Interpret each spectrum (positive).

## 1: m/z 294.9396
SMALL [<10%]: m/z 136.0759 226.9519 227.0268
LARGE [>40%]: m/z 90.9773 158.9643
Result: Likely inorganic or metal-containing ion. Estimated probability 0.80. RT 2.9 min.

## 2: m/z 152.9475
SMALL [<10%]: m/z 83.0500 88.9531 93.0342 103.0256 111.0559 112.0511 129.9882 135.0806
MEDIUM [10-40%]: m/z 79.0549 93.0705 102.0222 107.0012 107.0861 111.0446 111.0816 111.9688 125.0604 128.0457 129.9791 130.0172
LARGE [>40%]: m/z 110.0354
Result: No confident match or formula. RT 3.6 min.

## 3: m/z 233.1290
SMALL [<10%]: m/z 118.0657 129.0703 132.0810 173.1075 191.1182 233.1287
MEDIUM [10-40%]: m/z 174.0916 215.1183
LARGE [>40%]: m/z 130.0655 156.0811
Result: Tentatively N-acetyl-l-tryptophanol, CC(=O)NC(CO)Cc1c[nH]c2ccccc12 (C13H16N2O2, [M+H]+). Class: Indoles and derivatives. Estimated probability 0.62. RT 3.8 min.
Annotated peaks: 233.1287 precursor; 215.1183 C13H15N2O+; 174.0916 C11H12NO+; 156.0811 C11H10N+; 130.0655 C9H8N+; 129.0703 C10H9+
Possible structures for C13H16N2O2 [M+H]+ (probability): 62% N-acetyl-l-tryptophanol, CC(=O)NC(CO)Cc1c[nH]c2ccccc12; 38% other

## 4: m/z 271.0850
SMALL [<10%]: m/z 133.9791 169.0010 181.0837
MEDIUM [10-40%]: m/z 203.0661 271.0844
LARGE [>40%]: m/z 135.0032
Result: The ion is C13H16KN2O2+. This ion alone may not settle the call. Some main peaks are unassigned, so the spectrum may be mixed. RT 3.8 min.

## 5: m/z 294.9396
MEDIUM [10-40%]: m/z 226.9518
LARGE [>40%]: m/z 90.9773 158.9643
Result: Likely inorganic or metal-containing ion. Estimated probability 0.80. RT 4.8 min.

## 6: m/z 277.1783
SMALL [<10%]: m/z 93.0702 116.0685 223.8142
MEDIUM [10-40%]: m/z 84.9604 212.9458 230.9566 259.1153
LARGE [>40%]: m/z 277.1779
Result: The ion is C15H26NaO3+. This ion alone may not settle the call. RT 8.3 min.

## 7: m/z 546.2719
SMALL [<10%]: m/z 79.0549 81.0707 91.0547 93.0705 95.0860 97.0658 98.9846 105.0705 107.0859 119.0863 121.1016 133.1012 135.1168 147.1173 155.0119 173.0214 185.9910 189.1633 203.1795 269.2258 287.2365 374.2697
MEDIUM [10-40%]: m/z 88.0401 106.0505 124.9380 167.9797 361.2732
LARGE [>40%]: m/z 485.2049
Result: Fragments with one fitting formula: 106.0505 C3H8NO3+, 95.0860 C7H11+, 93.0705 C7H9+, 91.0547 C7H7+, 88.0401 C3H6NO2+, 81.0707 C6H9+. RT 9.0 min.

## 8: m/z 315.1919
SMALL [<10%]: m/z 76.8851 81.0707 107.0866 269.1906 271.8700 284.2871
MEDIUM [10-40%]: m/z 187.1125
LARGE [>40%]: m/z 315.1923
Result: Ranked ion formulas (unconfirmed): C15H27N2O5+ 0.17. Fragments with one fitting formula: 81.0707 C6H9+. RT 9.4 min.

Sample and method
Organism: Mus musculus
Instrument: Q Exactive
Preparation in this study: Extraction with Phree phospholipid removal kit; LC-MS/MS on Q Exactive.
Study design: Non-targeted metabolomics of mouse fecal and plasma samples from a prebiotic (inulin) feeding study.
Treatment: inulin prebiotic
Material: plasma
Extract: Phree phospholipid removal kit
Title: Plasma and Fecal Samples
Keywords: metabolomics, plasma
Accession: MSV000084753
